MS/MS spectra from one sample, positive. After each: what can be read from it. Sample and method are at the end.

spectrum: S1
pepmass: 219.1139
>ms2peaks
219.1175 (I=118)
202.1071 (I=73)
201.1027 (I=529) (C12H13N2O+)
199.1279 (I=45)
174.1962 (I=59)
174.1088 (I=120)
173.1077 (I=999) (C11H13N2+)
173.0538 (I=46)
160.9272 (I=49)
159.1108 (I=86)
159.0855 (I=73)
158.0840 (I=68)
157.0748 (I=106) (C10H9N2+)
146.0807 (I=40)
145.0752 (I=132) (C9H9N2+)
135.0553 (I=46) (C7H7N2O+)
133.0722 (I=40)
132.0686 (I=420)
131.0609 (I=335) (C8H7N2+)
119.0637 (I=56)
109.1436 (I=39)
97.1324 (I=39)
//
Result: [M+H]+ of C12H14N2O2; best candidate, uncertain: 5-(1H-benzimidazol-2-yl)pentanoic acid, O=C(O)CCCCc1nc2ccccc2[nH]1. Likely class: Benzimidazoles. (p = 0.52). Observed at 2.1 min.
Structure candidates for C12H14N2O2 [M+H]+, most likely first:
5-(1H-benzimidazol-2-yl)pentanoic acid, O=C(O)CCCCc1nc2ccccc2[nH]1: 0.52
5-pyrazolo[1,5-a]pyridin-2-ylpentanoic acid, O=C(O)CCCCc1cc2ccccn2n1: 0.03
not listed: 0.45

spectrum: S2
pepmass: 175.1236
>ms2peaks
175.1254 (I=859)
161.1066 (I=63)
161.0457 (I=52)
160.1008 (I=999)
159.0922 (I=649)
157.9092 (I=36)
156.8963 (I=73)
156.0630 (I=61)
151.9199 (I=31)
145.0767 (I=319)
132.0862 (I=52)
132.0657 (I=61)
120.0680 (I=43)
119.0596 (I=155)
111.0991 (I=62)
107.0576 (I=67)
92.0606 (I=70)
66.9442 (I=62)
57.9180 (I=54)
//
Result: Tentative formulas, best first: C11H15N2+ 0.47. Observed at 2.4 min.

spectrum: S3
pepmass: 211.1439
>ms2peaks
211.1476 (I=235)
195.0690 (I=137)
194.1331 (I=170)
193.2126 (I=51)
193.1348 (I=999) (C11H17N2O+)
183.1936 (I=95)
179.0802 (I=68)
176.1228 (I=65)
165.8299 (I=72)
165.1367 (I=431) (C10H17N2+)
163.1317 (I=137)
149.0612 (I=98)
140.1497 (I=128)
137.1270 (I=72)
135.0762 (I=126)
123.1159 (I=88) (C9H15+)
121.0700 (I=109)
109.0606 (I=102)
96.0712 (I=91)
95.0614 (I=91) (C5H7N2+)
70.9598 (I=54)
//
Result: Tentative composition C11H19N2O2+. (p = 0.67). Observed at 2.5 min.

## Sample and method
MS platform: impact
Study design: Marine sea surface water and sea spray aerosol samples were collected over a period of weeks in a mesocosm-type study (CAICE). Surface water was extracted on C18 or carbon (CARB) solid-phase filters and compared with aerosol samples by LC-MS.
Sample metadata: material: sea surface water; method: injection 20 uL; extract: carbon solid-phase filter
Project: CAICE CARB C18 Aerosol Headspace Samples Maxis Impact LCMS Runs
